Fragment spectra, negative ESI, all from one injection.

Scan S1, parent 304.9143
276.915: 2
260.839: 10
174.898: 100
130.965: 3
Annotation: Likely inorganic or metal-containing ion. Estimated probability 0.65. It comes off at 9.6 min. Collision energy 35.

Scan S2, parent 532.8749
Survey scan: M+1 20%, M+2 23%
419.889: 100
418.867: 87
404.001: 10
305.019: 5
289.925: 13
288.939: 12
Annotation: Likely inorganic or metal-containing ion. This scan alone may not settle the call. Estimated probability 0.78. It comes off at 9.6 min. Collision energy 35.

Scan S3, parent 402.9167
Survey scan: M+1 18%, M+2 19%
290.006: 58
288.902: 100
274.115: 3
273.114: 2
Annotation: Likely inorganic or metal-containing ion. This scan alone may not settle the call. Estimated probability 0.78. It comes off at 9.4 min. Collision energy 35.

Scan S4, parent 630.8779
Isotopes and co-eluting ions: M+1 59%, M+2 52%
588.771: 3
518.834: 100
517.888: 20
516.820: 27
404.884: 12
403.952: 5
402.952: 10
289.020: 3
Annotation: Likely inorganic or metal-containing ion. Estimated probability 0.65. It comes off at 9.6 min. Collision energy 35.

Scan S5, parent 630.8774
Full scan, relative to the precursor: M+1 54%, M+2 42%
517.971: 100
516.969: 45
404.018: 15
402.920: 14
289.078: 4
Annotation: Likely inorganic or metal-containing ion. Estimated probability 0.65. It comes off at 9.6 min. Collision energy 35.

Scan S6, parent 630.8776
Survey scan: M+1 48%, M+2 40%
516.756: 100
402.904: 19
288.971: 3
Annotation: Likely inorganic or metal-containing ion. Estimated probability 0.65. It comes off at 9.5 min. Collision energy 35.

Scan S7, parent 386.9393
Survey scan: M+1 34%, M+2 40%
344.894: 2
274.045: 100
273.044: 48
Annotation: Likely inorganic or metal-containing ion. This scan alone may not settle the call. Estimated probability 0.78. It comes off at 9.4 min. Collision energy 35.

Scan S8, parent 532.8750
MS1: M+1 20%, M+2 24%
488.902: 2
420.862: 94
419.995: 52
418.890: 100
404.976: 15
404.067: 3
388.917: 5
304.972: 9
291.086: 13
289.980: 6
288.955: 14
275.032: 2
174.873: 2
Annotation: Likely inorganic or metal-containing ion. Estimated probability 0.65. It comes off at 9.7 min. Collision energy 35.

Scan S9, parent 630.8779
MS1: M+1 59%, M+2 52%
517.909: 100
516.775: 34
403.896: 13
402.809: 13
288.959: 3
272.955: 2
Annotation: Likely inorganic or metal-containing ion. Estimated probability 0.65. It comes off at 9.6 min. Collision energy 35.

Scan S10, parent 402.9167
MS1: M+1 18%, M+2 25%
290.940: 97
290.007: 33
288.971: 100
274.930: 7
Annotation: Likely inorganic or metal-containing ion. This scan alone may not settle the call. Estimated probability 0.78. It comes off at 9.5 min. Collision energy 35.

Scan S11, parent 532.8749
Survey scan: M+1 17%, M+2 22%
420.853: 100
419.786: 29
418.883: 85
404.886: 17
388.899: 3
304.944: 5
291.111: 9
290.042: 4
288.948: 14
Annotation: Likely inorganic or metal-containing ion. Estimated probability 0.65. It comes off at 9.6 min. Collision energy 35.

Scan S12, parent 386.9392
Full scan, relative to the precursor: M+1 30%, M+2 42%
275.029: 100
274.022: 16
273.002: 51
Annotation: Likely inorganic or metal-containing ion. This scan alone may not settle the call. Estimated probability 0.78. It comes off at 9.5 min. Collision energy 35.

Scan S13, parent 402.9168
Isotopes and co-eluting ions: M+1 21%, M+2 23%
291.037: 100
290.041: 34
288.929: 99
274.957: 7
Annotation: Likely inorganic or metal-containing ion. This scan alone may not settle the call. Estimated probability 0.78. It comes off at 9.5 min. Collision energy 35.

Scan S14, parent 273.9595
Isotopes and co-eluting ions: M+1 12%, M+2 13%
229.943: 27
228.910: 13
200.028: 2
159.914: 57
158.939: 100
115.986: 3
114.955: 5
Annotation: Likely inorganic or metal-containing ion. This scan alone may not settle the call. Estimated probability 0.78. It comes off at 9.5 min. Collision energy 35.

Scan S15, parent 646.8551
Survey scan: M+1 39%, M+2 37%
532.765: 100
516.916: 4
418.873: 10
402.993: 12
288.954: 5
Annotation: Likely inorganic or metal-containing ion. Estimated probability 0.80. It comes off at 9.5 min. Collision energy 35.

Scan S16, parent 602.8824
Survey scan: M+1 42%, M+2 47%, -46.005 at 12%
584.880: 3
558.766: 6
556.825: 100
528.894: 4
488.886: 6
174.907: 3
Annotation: Likely inorganic or metal-containing ion. Estimated probability 0.65. It comes off at 9.6 min. Collision energy 35.

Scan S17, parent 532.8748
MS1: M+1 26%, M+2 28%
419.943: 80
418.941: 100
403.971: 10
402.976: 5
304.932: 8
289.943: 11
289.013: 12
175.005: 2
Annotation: Likely inorganic or metal-containing ion. Estimated probability 0.65. It comes off at 9.5 min. Collision energy 35.

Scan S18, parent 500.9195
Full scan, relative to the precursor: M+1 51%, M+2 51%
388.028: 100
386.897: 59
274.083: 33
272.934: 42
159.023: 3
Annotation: Likely inorganic or metal-containing ion. This scan alone may not settle the call. Estimated probability 0.78. It comes off at 9.4 min. Collision energy 35.

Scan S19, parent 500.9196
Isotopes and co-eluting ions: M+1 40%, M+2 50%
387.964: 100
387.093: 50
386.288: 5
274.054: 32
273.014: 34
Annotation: Likely inorganic or metal-containing ion. This scan alone may not settle the call. Estimated probability 0.78. It comes off at 9.4 min. Collision energy 35.

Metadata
Listed for the study as a whole: Petroselinum crispum, blank sample
MS platform: LTQ-FT (Thermo Fisher Scientific)
This injection: tissue: shoot; treatment: greenhouse grown; cultivar: Paramount; organism: Petroselinum crispum
Data set: LC-MS analysis of parsley
